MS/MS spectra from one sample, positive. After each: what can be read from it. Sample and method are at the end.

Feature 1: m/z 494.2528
intense, > 50 %: [182.0814 [C9H12NO3+] 285.1846 [C19H25O2+]]
moderate, 15–50 %: [95.0858 [C7H11+] 131.0855 [C10H11+] 133.1014 [C10H13+] 136.0758 [C8H10NO+] 149.0963 [C10H13O+] 165.0548 [C9H9O3+] 286.1881 423.2884 448.2466 [C28H34NO4+ loss of CH2O2] 465.2539 [C28H35NO5+•]]
faint, ≤ 15 %: [81.0701 [C6H9+] 107.0859 [C8H11+] 109.1011 [C8H13+] 121.1013 [C9H13+] 145.1011 [C11H13+] 157.1016 [C12H13+] 239.1792 [C18H23+] 405.2790 447.2404 [C28H33NO4+•] 494.2548 [C29H36NO6+ precursor]]
Annotation: Ion C29H36NO6+, likely [M+H]+ of C29H35NO6; structure open. Observed at 258 s.

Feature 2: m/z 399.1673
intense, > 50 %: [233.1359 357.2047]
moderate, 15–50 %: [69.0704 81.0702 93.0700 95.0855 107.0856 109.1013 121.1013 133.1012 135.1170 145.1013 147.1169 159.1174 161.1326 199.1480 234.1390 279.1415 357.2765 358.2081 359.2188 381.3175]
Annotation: Low-mass fragments fit 161.1326 C12H17+, 159.1174 C12H15+, 147.1169 C11H15+, 145.1013 C11H13+, 135.1170 C10H15+, 133.1012 C10H13+, 121.1013 C9H13+, 109.1013 C8H13+, 107.0856 C8H11+, 95.0855 C7H11+, 93.0700 C7H9+, 81.0702 C6H9+, 69.0704 C5H9+. No confident formula. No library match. Observed at 263 s.

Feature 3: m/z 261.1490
intense, > 50 %: [225.1327 261.1488 [C16H21O3+ precursor]]
moderate, 15–50 %: [81.0702 [C6H9+] 95.0857 [C7H11+] 109.1013 [C8H13+] 119.0856 [C9H11+] 177.0854 201.1275 [C14H17O+ loss of C2H4O2] 215.1437 [C15H19O+ loss of CH2O2] 216.1277 237.1419 243.1382 [C16H19O2+ loss of H2O]]
faint, ≤ 15 %: [67.0546 [C5H7+] 93.0700 [C7H9+] 105.0702 [C8H9+] 107.0857 [C8H11+] 147.1168 [C11H15+] 170.0774 173.1332 [C13H17+ loss of C3H4O3] 184.0932 226.1350 228.1369]
Annotation: Ion C16H21O3+, likely [M+H]+ of C16H20O3; structure open. Observed at 280 s.

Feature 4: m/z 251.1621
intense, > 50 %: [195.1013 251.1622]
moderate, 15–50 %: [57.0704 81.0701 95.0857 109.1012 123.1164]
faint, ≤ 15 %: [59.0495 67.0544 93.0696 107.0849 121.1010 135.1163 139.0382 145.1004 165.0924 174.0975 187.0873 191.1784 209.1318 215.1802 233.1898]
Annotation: Low-mass fragments fit 135.1163 C10H15+, 123.1164 C9H15+, 121.1010 C9H13+, 109.1012 C8H13+, 107.0849 C8H11+, 95.0857 C7H11+, 93.0696 C7H9+, 81.0701 C6H9+, 67.0544 C5H7+, 59.0495 C3H7O+, 57.0704 C4H9+. No confident formula. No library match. Observed at 294 s.

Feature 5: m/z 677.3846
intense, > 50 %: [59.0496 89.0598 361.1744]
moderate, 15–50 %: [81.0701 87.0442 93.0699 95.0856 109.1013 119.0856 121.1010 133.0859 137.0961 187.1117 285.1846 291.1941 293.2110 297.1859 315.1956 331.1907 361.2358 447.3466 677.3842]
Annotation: Low-mass fragments fit 121.1010 C9H13+, 119.0856 C9H11+, 109.1013 C8H13+, 95.0856 C7H11+, 93.0699 C7H9+, 89.0598 C4H9O2+, 87.0442 C4H7O2+, 81.0701 C6H9+, 59.0496 C3H7O+. Commonly read as 89.0598 (polyethylene glycol unit), though other structures fit. No confident formula. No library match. Observed at 304 s.

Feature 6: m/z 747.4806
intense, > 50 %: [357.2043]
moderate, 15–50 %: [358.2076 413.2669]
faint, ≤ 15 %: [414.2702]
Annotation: Tentatively Diheptyl phthalate, CCCCCCCOC(=O)c1ccccc1C(=O)OCCCCCCC or a related isomer (C22H34O4, [2M+Na]+). Likely class: Benzene and substituted derivatives. This ion alone may not settle the call. Observed at 283 s.

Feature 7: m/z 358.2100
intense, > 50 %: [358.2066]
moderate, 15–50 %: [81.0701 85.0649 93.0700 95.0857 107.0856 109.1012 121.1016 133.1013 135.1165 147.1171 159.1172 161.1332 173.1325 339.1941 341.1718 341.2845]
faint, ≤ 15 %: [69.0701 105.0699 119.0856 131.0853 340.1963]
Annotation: Low-mass fragments fit 173.1325 C13H17+, 161.1332 C12H17+, 159.1172 C12H15+, 147.1171 C11H15+, 135.1165 C10H15+, 133.1013 C10H13+, 131.0853 C10H11+, 121.1016 C9H13+, 119.0856 C9H11+, 109.1012 C8H13+, 107.0856 C8H11+, 105.0699 C8H9+, 95.0857 C7H11+, 93.0700 C7H9+, 81.0701 C6H9+, 69.0701 C5H9+. No confident formula. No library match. Observed at 244 s.

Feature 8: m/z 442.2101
intense, > 50 %: [442.2108 [C25H29N3NaO3+ precursor]]
moderate, 15–50 %: [81.0700 [C6H9+] 95.0857 [C7H11+] 109.1014 [C8H13+] 149.0964 [C10H13O+] 202.0840 [C10H13NNaO2+] 313.1516 [C16H22N2NaO3+] 317.1263 [C18H18N2NaO2+] 325.1529]
faint, ≤ 15 %: [93.0699 [C7H9+] 107.0857 [C8H11+] 121.1015 [C9H13+] 131.0858 [C10H11+] 133.1013 [C10H13+] 135.1171 [C10H15+] 145.1012 [C11H13+] 147.1169 [C11H15+] 159.1169 [C12H15+] 161.1330 [C12H17+] 188.0687 [C9H11NNaO2+] 318.1310 425.3057]
Annotation: Ion formula probably C25H29N3NaO3+. Observed at 250 s.

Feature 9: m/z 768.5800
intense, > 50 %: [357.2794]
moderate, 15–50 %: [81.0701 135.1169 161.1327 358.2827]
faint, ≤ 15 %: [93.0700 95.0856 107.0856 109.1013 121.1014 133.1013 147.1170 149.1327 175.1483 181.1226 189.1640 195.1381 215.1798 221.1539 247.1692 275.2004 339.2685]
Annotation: Low-mass fragments fit 161.1327 C12H17+, 149.1327 C11H17+, 147.1170 C11H15+, 135.1169 C10H15+, 133.1013 C10H13+, 121.1014 C9H13+, 109.1013 C8H13+, 107.0856 C8H11+, 95.0856 C7H11+, 93.0700 C7H9+, 81.0701 C6H9+. No confident formula. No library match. Observed at 267 s.

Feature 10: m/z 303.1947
intense, > 50 %: [180.1020 256.2141 303.1963 [C19H27O3+ precursor]]
moderate, 15–50 %: [81.0702 [C6H9+] 95.0856 [C7H11+] 107.0856 [C8H11+] 109.1017 [C8H13+] 121.1012 [C9H13+] 123.1168 [C9H15+] 124.0756 133.1013 [C10H13+] 134.1051 137.0962 [C9H13O+] 147.1171 [C11H15+] 148.1207 173.1325 [C13H17+] 200.1516 239.1797 [C18H23+ loss of CH2O2 + H2O] 257.1908 [C18H25O+ loss of CH2O2] 285.1855 [C19H25O2+ loss of H2O]]
faint, ≤ 15 %: [137.0597 [C8H9O2+] 171.1168 [C13H15+]]
Annotation: Composition C19H27O3+; not identified further. Observed at 243 s.
Candidates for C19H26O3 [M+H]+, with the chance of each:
  Allethrin, C=CCC1=C(C)C(OC(=O)C2C(C=C(C)C)C2(C)C)CC1=O (10%)
  CC12CCC3C(CCC4CC(=O)CCC43C)C1CC(=O)C2=O (7%)
  CC12CCC3C(CCC4CC(=O)C5CC43CO5)C1CCC2=O (4%)
  other (79%)

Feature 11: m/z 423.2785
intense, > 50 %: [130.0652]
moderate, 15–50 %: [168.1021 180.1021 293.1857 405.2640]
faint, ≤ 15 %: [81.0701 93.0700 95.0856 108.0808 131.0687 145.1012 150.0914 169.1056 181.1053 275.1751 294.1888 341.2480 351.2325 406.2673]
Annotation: Low-mass fragments fit 130.0652 C9H8N+, 108.0808 C7H10N+, 95.0856 C7H11+. Commonly read as 130.0652 (indole methylene), though other structures fit. Formula candidates: C22H39N4O2S+ (score 0.22, explains 82%). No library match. Observed at 253 s.

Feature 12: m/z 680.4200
intense, > 50 %: [269.1899 [C19H25O+] 315.1956 [C20H27O3+]]
moderate, 15–50 %: [251.1789 [C19H23+] 316.1994 331.1901 [C20H27O4+]]
faint, ≤ 15 %: [180.1021 [C10H14NO2+] 195.1166 [C15H15+] 270.1932 297.1844 [C20H25O2+] 303.1952 313.1796 [C20H25O3+] 332.1917 332.2263 349.1995]
Annotation: Ion formula probably C40H58NO8+. Observed at 241 s.

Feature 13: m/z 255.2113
intense, > 50 %: [173.1327 [C13H17+ loss of C6H10] 255.2108 [C19H27+ precursor]]
moderate, 15–50 %: [109.1013 [C8H13+] 119.0856 [C9H11+] 131.0856 [C10H11+] 159.1171 [C12H15+ loss of C7H12] 185.1330 [C14H17+ loss of C5H10] 195.1379]
faint, ≤ 15 %: [69.0701 [C5H9+] 81.0702 [C6H9+] 83.0854 [C6H11+] 95.0856 [C7H11+] 97.1012 [C7H13+] 107.0854 [C8H11+] 133.1012 [C10H13+] 145.1012 [C11H13+] 147.1168 [C11H15+] 149.1324 [C11H17+] 171.1175 [C13H15+ loss of C6H12] 174.1360 199.1482 [C15H19+ loss of C4H8] 224.1246]
Annotation: Ion formula probably C19H27+. Observed at 293 s.

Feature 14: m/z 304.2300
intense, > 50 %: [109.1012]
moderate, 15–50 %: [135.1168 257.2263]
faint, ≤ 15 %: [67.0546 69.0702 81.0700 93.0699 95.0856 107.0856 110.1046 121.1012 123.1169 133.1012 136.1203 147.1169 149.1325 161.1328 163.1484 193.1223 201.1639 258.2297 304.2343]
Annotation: Low-mass fragments fit 95.0856 C7H11+, 93.0699 C7H9+, 81.0700 C6H9+, 67.0546 C5H7+. No confident formula. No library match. Observed at 304 s.

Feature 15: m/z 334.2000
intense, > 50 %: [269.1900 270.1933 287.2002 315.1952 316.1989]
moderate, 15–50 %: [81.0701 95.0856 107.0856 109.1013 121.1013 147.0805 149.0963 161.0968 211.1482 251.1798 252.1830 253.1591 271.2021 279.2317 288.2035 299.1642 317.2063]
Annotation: Composition C19H28NO4+; not identified further. A better scan would help confirm this. Observed at 240 s.

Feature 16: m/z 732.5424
intense, > 50 %: [59.0496 [C3H7O+]]
moderate, 15–50 %: [117.0910 [C6H13O2+] 321.1819 339.1936 [C22H27O3+]]
faint, ≤ 15 %: [57.0340 [C3H5O+] 81.0702 99.0802 107.0856 115.0752 [C6H11O2+] 175.1332 [C9H19O3+] 233.1752 322.1866 340.1978 415.2456 417.2072 447.3467]
Annotation: Likely PPG (12), CC(O)COC(C)COC(C)COC(C)COC(C)COC(C)COC(C)COC(C)COC(C)COC(C)COC(C)COC(C)CO (C36H74O13, [M+NH4]+). Likely class: Organooxygen compounds. Observed at 303 s.
Candidates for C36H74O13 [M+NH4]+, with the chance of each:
  PPG (12), CC(O)COC(C)COC(C)COC(C)COC(C)COC(C)COC(C)COC(C)COC(C)COC(C)COC(C)COC(C)CO (89%)
  other (11%)

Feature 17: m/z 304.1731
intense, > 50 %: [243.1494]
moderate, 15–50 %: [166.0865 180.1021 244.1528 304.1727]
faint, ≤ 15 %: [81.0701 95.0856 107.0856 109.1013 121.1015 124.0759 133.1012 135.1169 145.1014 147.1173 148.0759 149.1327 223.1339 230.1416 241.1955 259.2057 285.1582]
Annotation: Low-mass fragments fit 149.1327 C11H17+, 135.1169 C10H15+, 133.1012 C10H13+, 121.1015 C9H13+, 107.0856 C8H11+, 95.0856 C7H11+, 81.0701 C6H9+. No confident formula. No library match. Observed at 238 s.

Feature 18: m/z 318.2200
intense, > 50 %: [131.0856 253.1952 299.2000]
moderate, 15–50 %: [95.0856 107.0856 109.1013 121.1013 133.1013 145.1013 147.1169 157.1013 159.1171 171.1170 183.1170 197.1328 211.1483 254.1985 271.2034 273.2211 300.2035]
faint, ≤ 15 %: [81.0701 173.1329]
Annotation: Low-mass fragments fit 173.1329 C13H17+, 171.1170 C13H15+, 159.1171 C12H15+, 157.1013 C12H13+, 147.1169 C11H15+, 145.1013 C11H13+, 133.1013 C10H13+, 131.0856 C10H11+, 121.1013 C9H13+, 109.1013 C8H13+, 107.0856 C8H11+, 95.0856 C7H11+, 81.0701 C6H9+. Formula candidates: C16H33NO3P+ (score 0.19, explains 86%). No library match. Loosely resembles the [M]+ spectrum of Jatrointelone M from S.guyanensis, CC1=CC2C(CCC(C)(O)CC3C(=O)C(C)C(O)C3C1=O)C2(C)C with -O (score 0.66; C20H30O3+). Observed at 241 s.

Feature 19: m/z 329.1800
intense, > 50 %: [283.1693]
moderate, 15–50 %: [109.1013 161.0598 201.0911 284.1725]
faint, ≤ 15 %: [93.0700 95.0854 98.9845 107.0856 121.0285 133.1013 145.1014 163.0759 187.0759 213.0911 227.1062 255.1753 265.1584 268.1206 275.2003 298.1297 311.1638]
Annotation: Low-mass fragments fit 145.1014 C11H13+, 133.1013 C10H13+, 109.1013 C8H13+, 107.0856 C8H11+, 95.0854 C7H11+, 93.0700 C7H9+. No confident formula. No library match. Observed at 260 s.

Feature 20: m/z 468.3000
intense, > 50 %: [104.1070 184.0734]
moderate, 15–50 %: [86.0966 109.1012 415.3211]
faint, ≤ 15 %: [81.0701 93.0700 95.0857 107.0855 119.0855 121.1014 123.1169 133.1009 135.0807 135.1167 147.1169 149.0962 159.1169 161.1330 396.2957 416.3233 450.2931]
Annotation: Low-mass fragments fit 161.1330 C12H17+, 159.1169 C12H15+, 147.1169 C11H15+, 135.1167 C10H15+, 133.1009 C10H13+, 123.1169 C9H15+, 121.1014 C9H13+, 119.0855 C9H11+, 109.1012 C8H13+, 107.0855 C8H11+, 104.1070 C5H14NO+, 95.0857 C7H11+, 93.0700 C7H9+, 86.0966 C5H12N+, 81.0701 C6H9+. Commonly read as 104.1070 (choline), though other structures fit. No confident formula. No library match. Observed at 293 s.

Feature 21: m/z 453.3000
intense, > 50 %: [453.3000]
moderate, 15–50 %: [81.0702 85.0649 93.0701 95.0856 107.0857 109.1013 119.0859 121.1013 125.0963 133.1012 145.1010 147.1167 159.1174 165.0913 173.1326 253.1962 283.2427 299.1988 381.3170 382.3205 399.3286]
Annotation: Formula candidates: C29H41O4+ (score 0.61, explains 91%). Top candidate: [M+H]+ of C29H40O4. If C29H41O4+: assigned ions: 381.3170 C27H41O+, 299.1988 C20H27O2+, 283.2427 C21H31+, 253.1962 C19H25+, 173.1326 C13H17+, 165.0913 C10H13O2+, 159.1174 C12H15+, 147.1167 C11H15+, 145.1010 C11H13+, 133.1012 C10H13+, 125.0963 C8H13O+, 121.1013 C9H13+, 119.0859 C9H11+, 109.1013 C8H13+, 107.0857 C8H11+, 95.0856 C7H11+, 93.0701 C7H9+, 85.0649 C5H9O+, 81.0702 C6H9+. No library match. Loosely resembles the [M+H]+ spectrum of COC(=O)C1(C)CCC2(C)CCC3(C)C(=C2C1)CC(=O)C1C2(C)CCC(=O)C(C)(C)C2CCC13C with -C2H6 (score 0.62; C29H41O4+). Observed at 252 s.

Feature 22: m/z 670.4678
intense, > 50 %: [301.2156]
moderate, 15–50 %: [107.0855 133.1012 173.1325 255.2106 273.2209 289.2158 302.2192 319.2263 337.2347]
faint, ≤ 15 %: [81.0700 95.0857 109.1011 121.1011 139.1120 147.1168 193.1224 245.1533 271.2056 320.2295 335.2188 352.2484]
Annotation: Low-mass fragments fit 173.1325 C13H17+, 147.1168 C11H15+, 133.1012 C10H13+, 121.1011 C9H13+, 109.1011 C8H13+, 107.0855 C8H11+, 95.0857 C7H11+, 81.0700 C6H9+. No confident formula. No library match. Observed at 293 s.

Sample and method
Sample origin: Rattus norvegicus
Acquired on: Q Exactive
Study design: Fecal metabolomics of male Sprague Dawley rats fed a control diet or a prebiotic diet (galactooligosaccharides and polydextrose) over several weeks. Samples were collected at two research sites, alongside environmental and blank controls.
Material: feces
Study: ONR RatStudy
Accession: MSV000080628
